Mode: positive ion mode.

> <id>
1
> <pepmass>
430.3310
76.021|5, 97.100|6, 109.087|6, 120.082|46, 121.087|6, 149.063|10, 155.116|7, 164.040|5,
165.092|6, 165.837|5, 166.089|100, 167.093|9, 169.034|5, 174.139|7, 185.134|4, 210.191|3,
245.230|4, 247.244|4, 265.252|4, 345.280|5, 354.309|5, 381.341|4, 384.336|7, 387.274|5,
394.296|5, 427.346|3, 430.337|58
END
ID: The ion is C27H44NO3+. This scan alone may not settle the call. It comes off at 10.6 min.

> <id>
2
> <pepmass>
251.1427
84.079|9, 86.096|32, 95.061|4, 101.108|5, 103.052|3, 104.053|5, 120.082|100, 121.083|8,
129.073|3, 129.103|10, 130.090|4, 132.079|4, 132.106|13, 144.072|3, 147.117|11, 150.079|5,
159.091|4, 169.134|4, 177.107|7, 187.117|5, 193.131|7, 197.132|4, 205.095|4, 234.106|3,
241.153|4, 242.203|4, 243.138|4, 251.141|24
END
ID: Fragments with one fitting formula: 120.082 C8H10N+, 86.096 C5H12N+. Possible markers: 120.082 (phenylalanine immonium), 86.096 (leucine or isoleucine immonium). No confident formula. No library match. It comes off at 2.4 min.

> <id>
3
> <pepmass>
400.3440
81.072|5 "C6H9+", 95.087|12 "C7H11+", 97.100|10, 100.020|4, 107.083|6, 109.101|7 "C8H13+", 121.102|4, 123.118|4,
133.101|7 "C10H13+", 137.133|5 "C10H17+", 146.028|12, 151.149|7 "C11H19+", 161.136|5, 165.163|4, 175.151|5, 189.165|7 "C14H21+",
191.180|7 "C14H23+", 193.194|4, 273.262|29 "C20H33+", 274.262|5, 291.224|7, 291.270|100 "C20H35O+", 292.271|12, 293.279|6,
365.307|40 "C23H41O3+ (loss of H2O + NH3)", 366.308|13, 383.314|15, 398.309|5
END
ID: C23H46NO4+; most likely C23H42O4 as [M+NH4]+. No structure assigned. Estimated probability 0.94. It comes off at 10.2 min.

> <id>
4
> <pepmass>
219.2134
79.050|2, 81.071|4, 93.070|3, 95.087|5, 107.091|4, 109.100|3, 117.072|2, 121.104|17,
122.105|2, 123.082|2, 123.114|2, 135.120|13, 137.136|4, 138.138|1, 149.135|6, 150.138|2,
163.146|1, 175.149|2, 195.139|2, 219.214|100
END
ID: The ion is C16H27+. This scan alone may not settle the call. It comes off at 8.9 min.

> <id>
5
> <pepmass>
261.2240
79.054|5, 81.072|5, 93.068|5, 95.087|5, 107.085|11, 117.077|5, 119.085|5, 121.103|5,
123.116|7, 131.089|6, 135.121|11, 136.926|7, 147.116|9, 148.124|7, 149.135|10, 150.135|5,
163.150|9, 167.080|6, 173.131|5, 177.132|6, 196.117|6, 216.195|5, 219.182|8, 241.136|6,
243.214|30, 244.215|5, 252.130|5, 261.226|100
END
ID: Neutral losses: H2O to 243.214. Fragments with one fitting formula: 163.150 C12H19+, 149.135 C11H17+, 121.103 C9H13+, 95.087 C7H11+. No confident formula. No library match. It comes off at 8.7 min.

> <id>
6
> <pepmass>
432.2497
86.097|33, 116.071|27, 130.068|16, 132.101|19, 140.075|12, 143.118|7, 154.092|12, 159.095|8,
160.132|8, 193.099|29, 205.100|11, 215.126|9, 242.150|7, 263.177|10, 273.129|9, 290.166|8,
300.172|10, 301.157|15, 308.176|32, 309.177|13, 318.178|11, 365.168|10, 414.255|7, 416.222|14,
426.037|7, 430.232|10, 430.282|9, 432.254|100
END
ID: Fragments with one fitting formula: 116.071 C5H10NO2+, 86.097 C5H12N+. Possible markers: 86.097 (leucine or isoleucine immonium). No confident formula. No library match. It comes off at 3.7 min.

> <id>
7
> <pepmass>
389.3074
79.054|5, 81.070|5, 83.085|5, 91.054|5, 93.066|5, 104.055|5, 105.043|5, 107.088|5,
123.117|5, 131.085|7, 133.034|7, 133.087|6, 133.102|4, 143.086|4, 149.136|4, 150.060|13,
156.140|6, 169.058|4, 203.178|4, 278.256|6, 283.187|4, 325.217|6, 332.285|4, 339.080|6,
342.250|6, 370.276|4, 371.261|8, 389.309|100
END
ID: Fragments with one fitting formula: 133.102 C10H13+, 83.085 C6H11+. No confident formula. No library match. It comes off at 9.8 min.

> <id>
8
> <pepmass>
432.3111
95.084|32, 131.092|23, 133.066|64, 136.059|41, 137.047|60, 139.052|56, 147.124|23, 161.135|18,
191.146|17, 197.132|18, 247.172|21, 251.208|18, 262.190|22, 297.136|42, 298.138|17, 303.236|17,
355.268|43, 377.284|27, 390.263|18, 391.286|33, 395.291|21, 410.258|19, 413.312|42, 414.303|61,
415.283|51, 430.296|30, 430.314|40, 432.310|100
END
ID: Tentative composition C26H42NO4+. It comes off at 6.0 min.

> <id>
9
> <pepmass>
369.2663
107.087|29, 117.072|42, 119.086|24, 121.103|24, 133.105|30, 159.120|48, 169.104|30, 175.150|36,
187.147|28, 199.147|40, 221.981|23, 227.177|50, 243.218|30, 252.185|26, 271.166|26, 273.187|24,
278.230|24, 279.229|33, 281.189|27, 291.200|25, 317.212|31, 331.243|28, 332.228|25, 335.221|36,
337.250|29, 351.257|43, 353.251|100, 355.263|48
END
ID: Tentative composition C21H37O5+. This scan alone may not settle the call. It comes off at 6.1 min.

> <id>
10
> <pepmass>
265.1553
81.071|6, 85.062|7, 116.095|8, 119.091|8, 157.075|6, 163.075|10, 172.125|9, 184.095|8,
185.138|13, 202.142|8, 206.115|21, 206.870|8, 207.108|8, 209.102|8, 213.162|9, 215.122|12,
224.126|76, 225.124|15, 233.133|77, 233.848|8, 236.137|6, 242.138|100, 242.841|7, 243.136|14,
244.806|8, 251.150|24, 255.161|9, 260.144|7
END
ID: Fragments with one fitting formula: 81.071 C6H9+. No confident formula. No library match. It comes off at 5.8 min.

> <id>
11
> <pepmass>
355.2842
81.068|35, 83.085|38 "C6H11+", 85.067|20 "C5H9O+", 85.102|43 "C6H13+", 93.070|11 "C7H9+", 95.085|41 "C7H11+", 97.102|11 "C7H13+", 109.101|30 "C8H13+",
111.119|36 "C8H15+", 121.105|34, 123.114|12, 135.122|11, 137.134|28 "C10H17+", 191.178|13, 195.181|12, 223.178|11,
245.231|34, 263.240|49 "C18H31O+ (loss of C3H8O3)", 265.255|100 "C18H33O+ (loss of C3H6O3)", 267.268|34 "C18H35O+ (loss of C3H4O3)", 283.267|26 "C18H35O2+ (loss of C3H4O2)", 285.280|22 "C18H37O2+ (loss of C3H2O2)", 337.274|27 "C21H37O3+ (loss of H2O)", 337.312|20,
339.290|65, 341.316|27, 353.267|20, 355.286|44 "C21H39O4+ precursor"
END
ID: Likely the lipid MG 18:2 (C21H38O4, [M+H]+). Estimated probability 0.75. It comes off at 10.6 min.

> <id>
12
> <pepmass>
466.3286
98.984|5 "H4O4P+", 116.071|5 "C5H10NO2+", 127.018|8, 139.076|3, 142.030|3, 155.011|13 "C3H8O5P+", 183.043|59 "C5H12O5P+", 201.054|8,
227.149|2, 293.075|3, 294.318|45 "C20H40N+", 295.317|6, 312.325|12, 325.297|3, 339.292|78 "C21H39O3+", 340.293|22,
341.299|4, 392.291|6, 423.284|4, 425.314|3, 429.329|3, 447.288|32, 447.345|3, 448.298|7,
450.359|3, 463.343|4, 464.343|3, 466.330|100 "C23H49NO6P+ precursor"
END
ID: A weak lead: LPE O-18:1, C23H48NO6P, [M+H]+. This scan alone may not settle the call. Estimated probability 0.57. It comes off at 9.2 min.

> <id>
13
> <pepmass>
580.3398
76.020|10, 81.070|11 "C6H9+", 95.084|7, 109.103|9 "C8H13+", 121.099|4 "C4H13N2O2+", 130.051|9 "C5H8NO3+", 131.087|5 "C10H11+", 137.134|7 "C10H17+",
142.033|6 "C6H8NOS+", 149.101|5 "C7H17OS+", 149.136|3, 151.151|4, 162.022|25 "C5H8NO3S+", 175.153|4 "C10H23S+", 177.171|5, 179.050|44,
184.072|4 "C7H10N3O3+", 191.189|4, 233.060|20, 233.193|3 "C16H25O+", 277.219|4, 290.086|4 "C15H16NO3S+", 308.092|28, 451.298|13,
577.333|7, 577.390|8, 578.422|6, 580.342|100 "C30H50N3O6S+ precursor"
END
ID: Tentatively CC(C)=CCCC(C)=CCCC(C)=CCCC(C)=CCSCC(NC(=O)CCC(N)C(=O)O)C(=O)NCC(=O)O or a related isomer (C30H49N3O6S, [M+H]+). Class: Carboxylic acids and derivatives. Estimated probability 0.60. It comes off at 7.4 min.
Structure candidates for C30H49N3O6S [M+H]+, most likely first: CC(C)=CCCC(C)=CCCC(C)=CCCC(C)=CCSCC(NC(=O)CCC(N)C(=O)O)C(=O)NCC(=O)O: 60% | CC(C)=CCCC(C)=CCCC(C)=CCCC(C)=CCNC(CCC(=O)NC(CS)C(=O)NCC(=O)O)C(=O)O: 9% | none of these: 31%

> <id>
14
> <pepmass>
300.2922
81.070|11 "C6H9+", 85.103|29 "C6H13+", 109.101|17 "C8H13+", 123.117|6 "C9H15+", 125.097|12 "C8H13O+", 137.126|10, 146.029|8, 163.039|7,
187.174|8, 201.098|15, 210.197|10, 239.220|9, 239.240|17 "C16H31O+ (loss of C2H7NO)", 240.255|15, 241.099|7, 245.223|7,
257.250|100 "C16H33O2+ (loss of C2H5N)", 258.232|9, 258.259|26, 258.283|16 "C16H36NO+ (loss of C2H2O)", 261.168|4, 275.253|8, 276.258|6
END
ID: Tentative composition C18H38NO2+. Estimated probability 0.88. It comes off at 10.5 min.
Structure candidates for C18H37NO2 [M+H]+, most likely first: hexyl 12-aminododecanoate, CCCCCCOC(=O)CCCCCCCCCCCN: 5% | none of these: 95%

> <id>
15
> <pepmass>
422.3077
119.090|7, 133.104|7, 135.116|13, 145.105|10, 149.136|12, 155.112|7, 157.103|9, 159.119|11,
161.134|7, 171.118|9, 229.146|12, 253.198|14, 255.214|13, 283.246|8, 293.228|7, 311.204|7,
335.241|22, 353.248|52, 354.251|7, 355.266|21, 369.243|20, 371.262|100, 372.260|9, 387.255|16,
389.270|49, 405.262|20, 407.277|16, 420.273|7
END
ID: Fragments with one fitting formula: 161.134 C12H17+, 159.119 C12H15+, 157.103 C12H13+. No confident formula. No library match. It comes off at 4.7 min.

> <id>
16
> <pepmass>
245.2300
75.023|4, 79.058|2, 81.068|2, 95.085|3 "C7H11+", 97.052|3, 105.076|3, 119.060|4, 119.082|5,
121.103|13 "C9H13+", 123.115|3, 133.102|11 "C10H13+", 134.107|3, 135.121|6, 145.103|3 "C11H13+", 148.122|3, 149.135|5,
161.134|4 "C12H17+ (loss of C6H12)", 163.148|4 "C12H19+ (loss of C6H10)", 164.154|6, 175.150|5 "C13H19+ (loss of C5H10)", 176.151|2, 217.195|3 "C16H25+ (loss of C2H4)", 236.128|3, 245.228|100 "C18H29+ precursor"
END
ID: Tentative composition C18H29+. This scan alone may not settle the call. Estimated probability 0.84. It comes off at 9.1 min.

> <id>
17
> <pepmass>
176.1053
84.047|8, 84.083|6 "C5H10N+ (loss of CH4N2O3)", 84.961|12, 85.078|8, 98.975|5, 101.070|5, 113.071|22 "C5H9N2O+ (loss of CH5NO2)", 114.055|5 "C5H8NO2+ (loss of CH6N2O)",
116.074|6, 120.082|19, 128.941|10, 130.051|12 "C5H8NO3+ (loss of CH6N2)", 130.097|7 "C5H12N3O+ (loss of CH2O2)", 131.003|8, 134.997|5, 147.115|8,
149.015|8, 150.044|11, 150.065|8, 156.116|10, 157.020|7, 157.061|6, 157.097|8, 158.082|13,
159.078|100 "C6H11N2O3+ (loss of NH3)", 160.081|35, 167.025|25, 176.104|45 "C6H14N3O3+ precursor"
END
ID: Tentative composition C6H14N3O3+. Class: Carboxylic acids and derivatives. Estimated probability 0.80. It comes off at 1.0 min.

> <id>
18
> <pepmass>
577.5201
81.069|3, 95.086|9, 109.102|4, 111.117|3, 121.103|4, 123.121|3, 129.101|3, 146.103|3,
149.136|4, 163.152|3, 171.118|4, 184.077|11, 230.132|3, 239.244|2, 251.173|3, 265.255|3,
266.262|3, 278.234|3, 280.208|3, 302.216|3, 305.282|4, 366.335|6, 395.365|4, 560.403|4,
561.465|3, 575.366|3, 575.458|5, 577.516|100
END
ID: Fragments with one fitting formula: 171.118 C13H15+, 121.103 C9H13+, 111.117 C8H15+, 109.102 C8H13+. No confident formula. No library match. It comes off at 9.8 min.

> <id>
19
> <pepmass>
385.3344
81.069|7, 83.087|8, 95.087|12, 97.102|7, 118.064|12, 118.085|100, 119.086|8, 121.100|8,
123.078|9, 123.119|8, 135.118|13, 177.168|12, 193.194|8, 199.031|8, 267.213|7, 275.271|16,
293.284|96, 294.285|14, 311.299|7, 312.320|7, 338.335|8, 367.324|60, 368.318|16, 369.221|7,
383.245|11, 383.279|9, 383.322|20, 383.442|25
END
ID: C23H45O4+; most likely C23H44O4 as [M+H]+. No structure assigned. It comes off at 10.9 min.

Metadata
Species: Mus musculus
Mass spectrometer: maXis
Preparation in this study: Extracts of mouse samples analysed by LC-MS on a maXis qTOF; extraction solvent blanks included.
Run details: genotype: Cd8a knockout; model: MUP-uPA
Title: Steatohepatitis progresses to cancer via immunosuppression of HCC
Keywords: HCC, NAFLD, NASH
